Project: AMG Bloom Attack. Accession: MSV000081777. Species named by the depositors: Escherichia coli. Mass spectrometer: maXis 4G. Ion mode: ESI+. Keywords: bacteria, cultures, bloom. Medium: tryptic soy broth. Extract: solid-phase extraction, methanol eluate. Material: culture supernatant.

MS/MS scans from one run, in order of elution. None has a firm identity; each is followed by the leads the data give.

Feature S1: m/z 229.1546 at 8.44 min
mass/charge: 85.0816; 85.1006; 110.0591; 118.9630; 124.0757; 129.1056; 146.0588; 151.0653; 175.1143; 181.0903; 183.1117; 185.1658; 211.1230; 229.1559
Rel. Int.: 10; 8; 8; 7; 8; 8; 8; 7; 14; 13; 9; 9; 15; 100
Mass differences fit C2H6O to 183.1117. By mass alone: 124.0757 C7H10NO+, 85.1006 C6H13+.

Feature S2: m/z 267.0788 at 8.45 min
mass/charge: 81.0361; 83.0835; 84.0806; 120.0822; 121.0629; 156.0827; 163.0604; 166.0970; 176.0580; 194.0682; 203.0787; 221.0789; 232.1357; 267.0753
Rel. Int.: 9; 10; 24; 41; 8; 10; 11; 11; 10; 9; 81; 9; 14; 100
By mass alone: 84.0806 C5H10N+.

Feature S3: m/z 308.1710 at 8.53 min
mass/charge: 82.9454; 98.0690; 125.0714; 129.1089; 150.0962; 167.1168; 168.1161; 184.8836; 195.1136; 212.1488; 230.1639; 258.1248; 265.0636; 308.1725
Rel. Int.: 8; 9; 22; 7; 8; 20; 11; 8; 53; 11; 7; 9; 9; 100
By mass alone: 125.0714 C6H9N2O+.

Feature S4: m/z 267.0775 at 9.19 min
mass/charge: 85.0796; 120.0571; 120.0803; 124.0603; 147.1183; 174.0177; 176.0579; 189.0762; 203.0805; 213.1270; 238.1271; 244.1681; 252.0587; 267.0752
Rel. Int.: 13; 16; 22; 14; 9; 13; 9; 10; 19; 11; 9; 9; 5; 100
By mass alone: 120.0803 C8H10N+. Tentative formulas, best first: C15H11N2O3+ (44% of fragment height).

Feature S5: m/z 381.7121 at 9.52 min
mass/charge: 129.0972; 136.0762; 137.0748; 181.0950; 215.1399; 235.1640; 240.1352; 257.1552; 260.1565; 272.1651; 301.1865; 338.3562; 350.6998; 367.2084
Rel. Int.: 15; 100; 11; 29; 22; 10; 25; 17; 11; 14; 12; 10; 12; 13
By mass alone: 136.0762 C8H10NO+.
